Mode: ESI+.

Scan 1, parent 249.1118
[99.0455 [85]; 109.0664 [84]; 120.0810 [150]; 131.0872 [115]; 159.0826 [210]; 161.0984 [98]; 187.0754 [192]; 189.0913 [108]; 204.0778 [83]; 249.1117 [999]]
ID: Losses from the precursor: C2H4O2 to 189.0913. Fragments with one fitting formula: 120.0810 C8H10N+. Retention 2.1 min.

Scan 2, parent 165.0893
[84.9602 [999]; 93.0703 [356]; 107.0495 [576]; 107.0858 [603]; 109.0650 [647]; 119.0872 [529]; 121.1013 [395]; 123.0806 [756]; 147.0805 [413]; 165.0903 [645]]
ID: Fragments with one fitting formula: 121.1013 C9H13+, 109.0650 C7H9O+, 107.0495 C7H7O+, 93.0703 C7H9+. Retention 2.2 min.

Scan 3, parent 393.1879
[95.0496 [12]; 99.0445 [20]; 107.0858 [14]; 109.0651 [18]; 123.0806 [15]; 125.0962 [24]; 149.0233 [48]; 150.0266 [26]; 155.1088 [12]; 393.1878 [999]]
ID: Fragments with one fitting formula: 109.0651 C7H9O+, 107.0858 C8H11+, 99.0445 C5H7O2+, 95.0496 C6H7O+. Retention 2.7 min.

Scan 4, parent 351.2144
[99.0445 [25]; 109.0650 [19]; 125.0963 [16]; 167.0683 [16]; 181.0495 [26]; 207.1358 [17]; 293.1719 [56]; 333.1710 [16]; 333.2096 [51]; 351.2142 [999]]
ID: Ion C18H32NaO5+, likely [M+Na]+ of C18H32O5; structure open. Another ion of the same compound would help confirm this. Retention 3.0 min.
Peak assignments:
- 99.0445 C5H7O2+
- 109.0650 C7H9O+
- 167.0683 C7H12NaO3+
- 207.1358 C11H20NaO2+
- 293.1719 C15H26NaO4+
- 351.2142 precursor

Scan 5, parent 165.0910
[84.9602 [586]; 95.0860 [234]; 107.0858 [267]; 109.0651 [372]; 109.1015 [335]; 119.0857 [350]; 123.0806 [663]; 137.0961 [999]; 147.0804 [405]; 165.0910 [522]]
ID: Losses from the precursor: H2O to 147.0804, CO to 137.0961, CH2O2 to 119.0857. Fragments with one fitting formula: 137.0961 C9H13O+, 119.0857 C9H11+, 109.1015 C8H13+, 109.0651 C7H9O+, 107.0858 C8H11+, 95.0860 C7H11+. Retention 1.5 min.

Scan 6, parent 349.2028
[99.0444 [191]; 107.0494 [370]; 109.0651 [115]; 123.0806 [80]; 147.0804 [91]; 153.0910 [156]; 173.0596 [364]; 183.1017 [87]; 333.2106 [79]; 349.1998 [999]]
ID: Fragments with one fitting formula: 109.0651 C7H9O+, 107.0494 C7H7O+, 99.0444 C5H7O2+. Retention 3.3 min.

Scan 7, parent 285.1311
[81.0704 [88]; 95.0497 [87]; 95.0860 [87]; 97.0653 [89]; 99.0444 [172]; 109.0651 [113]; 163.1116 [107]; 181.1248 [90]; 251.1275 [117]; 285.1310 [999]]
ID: Tentative composition C12H22NaO6+. Another ion of the same compound would help confirm this. Retention 2.6 min.
Peak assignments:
- 81.0704 C6H9+
- 95.0497 C6H7O+
- 95.0860 C7H11+
- 97.0653 C6H9O+
- 99.0444 C5H7O2+
- 109.0651 C7H9O+
- 163.1116 C11H15O+
- 285.1310 precursor

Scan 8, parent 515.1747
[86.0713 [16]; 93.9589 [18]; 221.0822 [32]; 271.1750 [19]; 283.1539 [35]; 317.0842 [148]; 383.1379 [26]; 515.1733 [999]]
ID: Tentative composition C21H32NaO13+. This scan alone may not settle the call. Retention 1.5 min.
Possible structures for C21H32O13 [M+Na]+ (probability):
- COc1cc(C(O)CCO)ccc1OC1OC(CO)C(O)C(O)C1OC1OCC(O)(CO)C1O (9%)
- COc1cc(COC2OC(COC3OCC(O)(CO)C3O)C(O)C(O)C2O)cc(OC)c1OC (4%)
- none of these (87%)
Peak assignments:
- 283.1539 C15H23O5+
- 317.0842 C11H18NaO9+
- 515.1733 precursor

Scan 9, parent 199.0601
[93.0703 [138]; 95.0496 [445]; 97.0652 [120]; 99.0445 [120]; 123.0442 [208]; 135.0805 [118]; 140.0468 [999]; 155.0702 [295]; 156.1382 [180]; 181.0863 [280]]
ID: Tentatively Syringic acid, COc1cc(C(=O)O)cc(OC)c1O or a related isomer (C9H10O5, [M+H]+). Class: Benzene and substituted derivatives. Retention 2.0 min.
Possible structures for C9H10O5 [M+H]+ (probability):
- Syringic acid, COc1cc(C(=O)O)cc(OC)c1O (32%)
- 3-Hydroxy-4,5-dimethoxybenzoic acid, COc1cc(C(=O)O)cc(O)c1OC (16%)
- none of these (52%)
Peak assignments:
- 93.0703 C7H9+
- 95.0496 C6H7O+
- 97.0652 C6H9O+
- 99.0445 C5H7O2+
- 123.0442 C7H7O2+
- 140.0468 C7H8O3+•
- 155.0702 C8H11O3+

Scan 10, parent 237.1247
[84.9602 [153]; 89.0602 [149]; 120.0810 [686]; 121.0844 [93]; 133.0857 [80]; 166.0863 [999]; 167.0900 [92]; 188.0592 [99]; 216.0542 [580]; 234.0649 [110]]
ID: Fragments with one fitting formula: 133.0857 C6H13O3+, 120.0810 C8H10N+, 89.0602 C4H9O2+. Retention 1.1 min.

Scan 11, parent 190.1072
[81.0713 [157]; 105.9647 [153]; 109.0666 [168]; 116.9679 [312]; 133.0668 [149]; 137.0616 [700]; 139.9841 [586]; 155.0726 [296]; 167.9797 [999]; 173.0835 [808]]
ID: Ion formula C8H16NO4+; adduct and structure open. This scan alone may not settle the call. Some main peaks are unassigned, so the spectrum may be mixed. Retention 1.5 min.

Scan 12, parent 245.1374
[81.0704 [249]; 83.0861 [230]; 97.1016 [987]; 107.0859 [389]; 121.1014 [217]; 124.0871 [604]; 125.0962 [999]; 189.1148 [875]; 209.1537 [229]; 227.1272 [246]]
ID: Losses from the precursor: H2O to 227.1272. Fragments with one fitting formula: 124.0871 C6H10N3+, 121.1014 C9H13+, 107.0859 C8H11+, 97.1016 C7H13+, 83.0861 C6H11+, 81.0704 C6H9+. Retention 3.1 min.

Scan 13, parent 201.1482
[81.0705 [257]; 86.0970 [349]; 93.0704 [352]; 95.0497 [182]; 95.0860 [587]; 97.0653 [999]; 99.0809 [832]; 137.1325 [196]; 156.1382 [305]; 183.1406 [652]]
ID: Losses from the precursor: CH2O2 + H2O to 137.1325. Fragments with one fitting formula: 156.1382 C9H18NO+, 137.1325 C10H17+, 99.0809 C6H11O+, 97.0653 C6H9O+, 95.0860 C7H11+, 81.0705 C6H9+. Retention 2.0 min.

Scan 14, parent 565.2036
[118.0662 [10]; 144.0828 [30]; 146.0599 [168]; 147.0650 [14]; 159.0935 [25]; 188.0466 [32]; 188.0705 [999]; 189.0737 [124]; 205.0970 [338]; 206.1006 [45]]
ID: No confident match or formula. Retention 1.1 min.

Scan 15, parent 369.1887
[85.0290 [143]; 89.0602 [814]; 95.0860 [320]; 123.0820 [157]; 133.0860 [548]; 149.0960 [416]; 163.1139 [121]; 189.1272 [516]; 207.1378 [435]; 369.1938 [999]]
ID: Formula candidates: C17H30NaO7+ 0.16. Fragments with one fitting formula: 149.0960 C10H13O+, 133.0860 C6H13O3+, 95.0860 C7H11+, 89.0602 C4H9O2+, 85.0290 C4H5O2+. Retention 2.0 min.

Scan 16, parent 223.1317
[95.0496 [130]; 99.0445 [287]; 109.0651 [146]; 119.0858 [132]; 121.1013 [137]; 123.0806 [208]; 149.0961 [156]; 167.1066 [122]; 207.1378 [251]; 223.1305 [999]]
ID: Fragments with one fitting formula: 149.0961 C10H13O+, 121.1013 C9H13+, 119.0858 C9H11+, 109.0651 C7H9O+, 99.0445 C5H7O2+, 95.0496 C6H7O+. Retention 2.6 min.

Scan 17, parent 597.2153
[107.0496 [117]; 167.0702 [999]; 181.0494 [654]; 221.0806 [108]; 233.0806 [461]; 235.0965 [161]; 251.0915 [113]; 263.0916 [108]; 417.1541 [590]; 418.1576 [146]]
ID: Tentatively COc1cc(C(=O)C2COC(c3cc(OC)c(OC4OC(CO)C(O)C(O)C4O)c(OC)c3)C2CO)cc(OC)c1O or a related isomer (C28H36O14, [M+H]+). Class: Lignan glycosides. Retention 2.6 min.
Peak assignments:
- 107.0496 C7H7O+
- 167.0702 C9H11O3+
- 181.0494 C9H9O4+
- 221.0806 C12H13O4+
- 233.0806 C13H13O4+
- 235.0965 C13H15O4+
- 251.0915 C13H15O5+
- 263.0916 C14H15O5+
- 417.1541 C22H25O8+

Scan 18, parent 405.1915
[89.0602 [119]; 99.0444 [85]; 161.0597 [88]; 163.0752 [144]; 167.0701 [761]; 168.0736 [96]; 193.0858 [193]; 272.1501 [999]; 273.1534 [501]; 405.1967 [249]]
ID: Tentative composition C22H29O7+. Some main peaks are unassigned, so the spectrum may be mixed. Retention 2.8 min.

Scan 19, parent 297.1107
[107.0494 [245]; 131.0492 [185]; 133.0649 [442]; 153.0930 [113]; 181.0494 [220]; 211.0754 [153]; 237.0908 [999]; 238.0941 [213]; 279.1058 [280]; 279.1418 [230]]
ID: Tentative composition C18H17O4+. Retention 2.6 min.
Possible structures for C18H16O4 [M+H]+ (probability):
- O=C1CCc2ccc(O)c(c2)Oc2ccc(cc2)C=CCO1 (38%)
- none of these (62%)
Peak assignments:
- 107.0494 C7H7O+
- 131.0492 C9H7O+
- 133.0649 C9H9O+
- 181.0494 C9H9O4+
- 211.0754 C14H11O2+
- 237.0908 C16H13O2+

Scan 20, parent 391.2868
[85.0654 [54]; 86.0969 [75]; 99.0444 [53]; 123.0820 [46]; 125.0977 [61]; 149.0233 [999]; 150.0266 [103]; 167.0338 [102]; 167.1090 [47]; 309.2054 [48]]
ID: Fragments with one fitting formula: 99.0444 C5H7O2+, 86.0969 C5H12N+, 85.0654 C5H9O+. Retention 2.9 min.

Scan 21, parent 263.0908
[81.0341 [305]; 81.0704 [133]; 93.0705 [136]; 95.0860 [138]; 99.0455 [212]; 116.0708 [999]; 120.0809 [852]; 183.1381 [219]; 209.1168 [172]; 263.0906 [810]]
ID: Fragments with one fitting formula: 120.0809 C8H10N+, 116.0708 C5H10NO2+, 95.0860 C7H11+, 93.0705 C7H9+, 81.0704 C6H9+, 81.0341 C5H5O+. Retention 1.9 min.

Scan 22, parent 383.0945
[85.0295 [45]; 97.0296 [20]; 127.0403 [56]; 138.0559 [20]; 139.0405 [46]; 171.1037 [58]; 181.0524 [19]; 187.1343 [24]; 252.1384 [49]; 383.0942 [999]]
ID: No annotation. Retention 1.6 min.

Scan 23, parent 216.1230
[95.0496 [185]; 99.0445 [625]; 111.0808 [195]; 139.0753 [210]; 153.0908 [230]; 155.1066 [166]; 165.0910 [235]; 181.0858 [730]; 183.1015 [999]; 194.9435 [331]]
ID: Ion formula C10H18NO4+; adduct and structure open. May be an in-source fragment. Retention 1.5 min.
Peak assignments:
- 95.0496 C6H7O+
- 99.0445 C5H7O2+
- 111.0808 C7H11O+
- 139.0753 C8H11O2+
- 153.0908 C9H13O2+
- 155.1066 C9H15O2+
- 181.0858 C10H13O3+

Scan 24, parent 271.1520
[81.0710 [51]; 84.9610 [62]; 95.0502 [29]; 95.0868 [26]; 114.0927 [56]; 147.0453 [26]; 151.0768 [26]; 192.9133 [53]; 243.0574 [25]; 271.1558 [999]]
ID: Unknown. Retention 1.3 min.

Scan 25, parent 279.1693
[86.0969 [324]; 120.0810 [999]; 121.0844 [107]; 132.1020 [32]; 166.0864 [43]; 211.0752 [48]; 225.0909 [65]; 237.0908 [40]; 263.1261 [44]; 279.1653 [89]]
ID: Tentatively H-Phe-Leu-OH, CC(C)CC(NC(=O)C(N)Cc1ccccc1)C(=O)O or a related isomer (C15H22N2O3, [M+H]+). Retention 2.3 min.
Peak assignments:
- 86.0969 C5H12N+
- 120.0810 C8H10N+
- 166.0864 C9H12NO2+

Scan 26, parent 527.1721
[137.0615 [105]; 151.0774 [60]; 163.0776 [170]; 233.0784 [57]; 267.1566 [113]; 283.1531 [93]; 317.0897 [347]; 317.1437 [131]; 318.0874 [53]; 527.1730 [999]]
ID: Ion formula C22H32NaO13+; adduct and structure open. This scan alone may not settle the call. Retention 2.3 min.

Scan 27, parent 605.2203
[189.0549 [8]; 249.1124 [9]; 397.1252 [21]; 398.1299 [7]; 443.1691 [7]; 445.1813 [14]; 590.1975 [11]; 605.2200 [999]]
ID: Likely Lyoniresinol 9'-glucoside, COc1cc(C2c3c(cc(OC)c(O)c3OC)CC(CO)C2COC2OC(CO)C(O)C(O)C2O)cc(OC)c1O or a close isomer (C28H38O13, [M+Na]+). Class: Lignan glycosides. Retention 2.4 min.
Possible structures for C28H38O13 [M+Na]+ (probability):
- Lyoniresinol 9'-glucoside, COc1cc(C2c3c(cc(OC)c(O)c3OC)CC(CO)C2COC2OC(CO)C(O)C(O)C2O)cc(OC)c1O (79%)
- Lyoniresinol 9-glucoside, COc1cc(C2c3c(cc(OC)c(O)c3OC)CC(COC3OC(CO)C(O)C(O)C3O)C2CO)cc(OC)c1O (8%)
- none of these (13%)
Peak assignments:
- 189.0549 C11H9O3+
- 249.1124 C14H17O4+
- 397.1252 C20H22NaO7+
- 443.1691 C22H28NaO8+
- 590.1975 C27H35NaO13+•
- 605.2200 precursor

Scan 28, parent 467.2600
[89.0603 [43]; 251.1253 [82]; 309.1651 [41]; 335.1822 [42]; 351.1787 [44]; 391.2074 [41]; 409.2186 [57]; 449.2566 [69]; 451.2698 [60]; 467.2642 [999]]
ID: Tentative composition C23H40NaO8+. The call may need more than this one scan. Retention 2.9 min.
Peak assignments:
- 89.0603 C4H9O2+
- 251.1253 C12H20NaO4+
- 335.1822 C17H28NaO5+
- 351.1787 C17H28NaO6+
- 409.2186 C20H34NaO7+
- 467.2642 precursor

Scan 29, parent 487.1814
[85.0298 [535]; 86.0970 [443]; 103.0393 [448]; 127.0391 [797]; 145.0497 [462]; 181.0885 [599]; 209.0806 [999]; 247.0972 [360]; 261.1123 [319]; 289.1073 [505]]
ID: Fragments with one fitting formula: 145.0497 C6H9O4+, 127.0391 C6H7O3+, 103.0393 C4H7O3+, 86.0970 C5H12N+. Retention 2.1 min.

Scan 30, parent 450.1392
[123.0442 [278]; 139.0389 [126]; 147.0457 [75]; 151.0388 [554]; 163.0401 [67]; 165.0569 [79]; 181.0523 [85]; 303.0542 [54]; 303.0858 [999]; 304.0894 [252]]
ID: Tentative composition C21H24NO10+. Retention 1.5 min.
Peak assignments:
- 123.0442 C7H7O2+
- 139.0389 C7H7O3+
- 151.0388 C8H7O3+
- 303.0858 C16H15O6+

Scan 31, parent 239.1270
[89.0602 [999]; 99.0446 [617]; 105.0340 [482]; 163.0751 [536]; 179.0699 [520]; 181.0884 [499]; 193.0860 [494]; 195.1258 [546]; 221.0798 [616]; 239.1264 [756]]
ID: Losses from the precursor: C2H6O to 193.0860. Fragments with one fitting formula: 99.0446 C5H7O2+, 89.0602 C4H9O2+. Retention 1.5 min.

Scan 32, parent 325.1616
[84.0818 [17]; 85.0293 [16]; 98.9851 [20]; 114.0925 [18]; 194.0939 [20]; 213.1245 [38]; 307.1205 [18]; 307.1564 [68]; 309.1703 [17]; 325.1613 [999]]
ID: Unassigned. Retention 1.2 min.

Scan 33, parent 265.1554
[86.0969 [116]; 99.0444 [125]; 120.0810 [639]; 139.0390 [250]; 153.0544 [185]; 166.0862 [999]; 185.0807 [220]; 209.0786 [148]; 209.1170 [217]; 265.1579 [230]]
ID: Ion C14H21N2O3+, likely [M+H]+ of C14H20N2O3; structure open. Retention 1.8 min.
Possible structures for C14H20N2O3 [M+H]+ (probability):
- Valylphenylalanine, CC(C)C(N)C(=O)NC(Cc1ccccc1)C(=O)O (11%)
- none of these (89%)
Peak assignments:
- 86.0969 C5H12N+
- 99.0444 C5H7O2+
- 120.0810 C8H10N+
- 139.0390 C7H7O3+
- 153.0544 C8H9O3+
- 166.0862 C9H12NO2+
- 209.1170 C12H17O3+
- 265.1579 precursor

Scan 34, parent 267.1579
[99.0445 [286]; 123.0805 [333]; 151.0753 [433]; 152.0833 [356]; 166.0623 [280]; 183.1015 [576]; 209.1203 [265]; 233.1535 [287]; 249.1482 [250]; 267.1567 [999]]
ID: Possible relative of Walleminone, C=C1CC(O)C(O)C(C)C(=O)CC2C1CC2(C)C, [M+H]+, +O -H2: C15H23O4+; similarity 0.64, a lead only. Losses from the precursor: H2O to 249.1482. Fragments with one fitting formula: 99.0445 C5H7O2+. Retention 3.2 min.

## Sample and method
Organism or sample type: Homo sapiens
Mass spectrometer: Q Exactive
Preparation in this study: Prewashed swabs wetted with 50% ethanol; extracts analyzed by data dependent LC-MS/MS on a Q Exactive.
Extract: 50% ethanol swab
Material: skin and surface swab
Dataset: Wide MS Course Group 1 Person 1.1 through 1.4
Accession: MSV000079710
